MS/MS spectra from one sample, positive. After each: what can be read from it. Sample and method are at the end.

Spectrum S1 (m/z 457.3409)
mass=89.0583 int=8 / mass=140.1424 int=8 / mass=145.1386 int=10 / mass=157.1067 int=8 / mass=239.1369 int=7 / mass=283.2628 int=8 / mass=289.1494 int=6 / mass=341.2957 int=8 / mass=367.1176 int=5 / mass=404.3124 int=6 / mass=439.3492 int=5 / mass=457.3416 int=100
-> Tentative composition C28H45N2O3+. A better scan would help confirm this. RT = 8.8 min

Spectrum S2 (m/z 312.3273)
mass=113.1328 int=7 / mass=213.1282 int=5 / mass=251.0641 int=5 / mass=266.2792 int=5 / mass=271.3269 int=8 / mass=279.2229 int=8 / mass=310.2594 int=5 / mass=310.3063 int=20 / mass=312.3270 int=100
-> Tentative composition C20H42NO+. A better scan would help confirm this. RT = 8.8 min

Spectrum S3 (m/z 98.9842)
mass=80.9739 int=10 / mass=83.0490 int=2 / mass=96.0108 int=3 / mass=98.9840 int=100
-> Ion CH4ClO3+, likely [M+H]+ of CH3ClO3; structure open. RT = 8.8 min.
Candidates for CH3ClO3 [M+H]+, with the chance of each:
chloromethanetriol, OC(O)(O)Cl (0.28)
other (0.72)

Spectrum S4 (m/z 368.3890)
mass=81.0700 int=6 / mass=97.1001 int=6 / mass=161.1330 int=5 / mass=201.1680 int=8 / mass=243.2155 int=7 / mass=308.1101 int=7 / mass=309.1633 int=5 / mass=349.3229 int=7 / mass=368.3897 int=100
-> Ion formula C24H50NO+; adduct and structure open. A better scan would help confirm this. RT = 8.9 min

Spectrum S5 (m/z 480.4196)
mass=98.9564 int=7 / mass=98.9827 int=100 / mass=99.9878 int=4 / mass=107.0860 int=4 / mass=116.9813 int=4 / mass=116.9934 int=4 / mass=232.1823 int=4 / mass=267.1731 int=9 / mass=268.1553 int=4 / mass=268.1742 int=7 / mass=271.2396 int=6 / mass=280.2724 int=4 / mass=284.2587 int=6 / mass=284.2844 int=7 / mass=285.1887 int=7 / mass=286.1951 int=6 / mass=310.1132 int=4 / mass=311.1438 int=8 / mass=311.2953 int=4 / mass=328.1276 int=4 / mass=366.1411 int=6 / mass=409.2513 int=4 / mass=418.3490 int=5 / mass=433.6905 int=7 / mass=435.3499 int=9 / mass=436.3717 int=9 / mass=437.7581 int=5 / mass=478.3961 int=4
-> Tentative composition C26H59NO4P+. A better scan would help confirm this. RT = 8.9 min

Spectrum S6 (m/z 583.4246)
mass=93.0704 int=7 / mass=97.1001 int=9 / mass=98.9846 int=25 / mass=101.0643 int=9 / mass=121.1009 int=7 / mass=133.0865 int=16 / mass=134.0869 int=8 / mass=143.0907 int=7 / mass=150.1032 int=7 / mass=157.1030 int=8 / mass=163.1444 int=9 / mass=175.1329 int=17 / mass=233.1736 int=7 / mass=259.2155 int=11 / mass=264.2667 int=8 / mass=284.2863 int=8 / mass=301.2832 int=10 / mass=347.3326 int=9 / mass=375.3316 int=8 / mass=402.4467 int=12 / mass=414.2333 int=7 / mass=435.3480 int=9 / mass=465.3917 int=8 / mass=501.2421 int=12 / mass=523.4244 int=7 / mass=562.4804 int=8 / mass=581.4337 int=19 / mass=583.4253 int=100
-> Low-mass fragments fit 121.1009 C9H13+, 97.1001 C7H13+, 93.0704 C7H9+. RT = 8.9 min

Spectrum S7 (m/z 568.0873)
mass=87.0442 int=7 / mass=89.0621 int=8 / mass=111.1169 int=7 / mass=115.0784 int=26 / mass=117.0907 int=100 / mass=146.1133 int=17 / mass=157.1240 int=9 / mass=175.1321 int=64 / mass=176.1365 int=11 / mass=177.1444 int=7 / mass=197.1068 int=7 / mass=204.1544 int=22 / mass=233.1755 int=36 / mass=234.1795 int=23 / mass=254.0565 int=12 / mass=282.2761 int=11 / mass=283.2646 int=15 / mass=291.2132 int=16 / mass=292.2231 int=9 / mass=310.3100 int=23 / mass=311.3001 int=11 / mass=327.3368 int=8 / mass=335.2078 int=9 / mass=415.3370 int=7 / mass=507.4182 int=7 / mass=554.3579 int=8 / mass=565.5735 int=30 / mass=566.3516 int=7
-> Low-mass fragments fit 111.1169 C8H15+, 87.0442 C4H7O2+. RT = 8.9 min

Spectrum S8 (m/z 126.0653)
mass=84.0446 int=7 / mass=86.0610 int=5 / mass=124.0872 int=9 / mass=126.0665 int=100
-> Ion formula C5H8N3O+; adduct and structure open. Possibly formed in the source. RT = 9.0 min

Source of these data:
Species: Homo sapiens
MS platform: maXis impact HD
Preparation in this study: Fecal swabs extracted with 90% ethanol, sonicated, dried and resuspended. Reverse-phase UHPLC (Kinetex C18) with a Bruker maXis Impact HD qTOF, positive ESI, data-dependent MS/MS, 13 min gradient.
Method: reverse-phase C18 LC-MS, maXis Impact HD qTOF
Extract: 90% ethanol-water
Material: stool (fecal swab)
Project: American Gut Phase 1 - Metabolomics
